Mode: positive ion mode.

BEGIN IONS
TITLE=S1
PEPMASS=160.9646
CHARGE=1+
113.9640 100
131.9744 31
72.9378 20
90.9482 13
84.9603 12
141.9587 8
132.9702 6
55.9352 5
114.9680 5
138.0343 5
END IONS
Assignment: Reads as inorganic or metal-containing ion. Retention 0.2 min.

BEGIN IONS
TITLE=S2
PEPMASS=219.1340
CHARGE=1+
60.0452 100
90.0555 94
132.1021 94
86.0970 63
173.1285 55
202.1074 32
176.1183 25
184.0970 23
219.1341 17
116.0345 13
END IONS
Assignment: Tentatively Serylleucine, CC(C)CC(NC(=O)C(N)CO)C(=O)O or a related isomer (C9H18N2O4, [M+H]+). Retention 0.6 min.
Ranked candidates for C9H18N2O4 [M+H]+: Serylleucine, CC(C)CC(NC(=O)C(N)CO)C(=O)O 0.20; Ser-Ile, CCC(C)C(NC(=O)C(N)CO)C(=O)O 0.19; none of these 0.61
Assigned peaks: m/z 219.1341 precursor; m/z 202.1074 C9H16NO4+ loss of NH3; m/z 184.0970 C9H14NO3+ loss of H2O + NH3; m/z 173.1285 C8H17N2O2+ loss of CH2O2; m/z 132.1021 C6H14NO2+ loss of C3H5NO2; m/z 116.0345 C4H6NO3+; m/z 90.0555 C3H8NO2+; m/z 86.0970 C5H12N+; m/z 60.0452 C2H6NO+

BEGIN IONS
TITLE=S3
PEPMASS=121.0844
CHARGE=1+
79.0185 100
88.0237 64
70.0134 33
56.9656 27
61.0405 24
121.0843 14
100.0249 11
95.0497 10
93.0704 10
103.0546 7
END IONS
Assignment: Not annotated. Retention 0.5 min.

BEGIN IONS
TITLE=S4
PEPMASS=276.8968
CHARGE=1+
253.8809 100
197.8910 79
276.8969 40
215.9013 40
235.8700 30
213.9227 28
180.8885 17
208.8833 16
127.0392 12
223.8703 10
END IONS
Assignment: Reads as inorganic or metal-containing ion. Retention 0.1 min.

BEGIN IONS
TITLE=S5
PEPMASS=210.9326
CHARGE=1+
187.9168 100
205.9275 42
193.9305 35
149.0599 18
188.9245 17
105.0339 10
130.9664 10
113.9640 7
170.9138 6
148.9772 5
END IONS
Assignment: Reads as inorganic or metal-containing ion. Retention 0.1 min.

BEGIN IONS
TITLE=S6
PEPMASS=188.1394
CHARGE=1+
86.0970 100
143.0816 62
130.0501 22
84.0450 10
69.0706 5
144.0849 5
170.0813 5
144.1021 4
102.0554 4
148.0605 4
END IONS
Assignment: Tentative composition C8H18N3O2+. Retention 0.4 min.
Assigned peaks: m/z 144.1021 C7H14NO2+ loss of CH4N2; m/z 143.0816 C6H11N2O2+ loss of C2H7N; m/z 86.0970 C5H12N+; m/z 84.0450 C4H6NO+; m/z 69.0706 C5H9+

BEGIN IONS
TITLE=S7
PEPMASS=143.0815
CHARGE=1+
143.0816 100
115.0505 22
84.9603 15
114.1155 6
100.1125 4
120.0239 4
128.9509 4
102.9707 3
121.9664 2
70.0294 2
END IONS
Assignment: Ion C6H11N2O2+, likely [M+H]+ of C6H10N2O2; structure open. Retention 0.4 min.

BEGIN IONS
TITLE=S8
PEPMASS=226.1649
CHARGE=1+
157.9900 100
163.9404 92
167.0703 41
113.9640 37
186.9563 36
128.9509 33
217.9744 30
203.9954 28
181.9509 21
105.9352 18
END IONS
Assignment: Unassigned. Retention 0.5 min.

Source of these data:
Organism: Homo sapiens
Mass spectrometer: Q Exactive
Study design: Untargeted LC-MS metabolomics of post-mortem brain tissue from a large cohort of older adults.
Run details: material: brain tissue
Study: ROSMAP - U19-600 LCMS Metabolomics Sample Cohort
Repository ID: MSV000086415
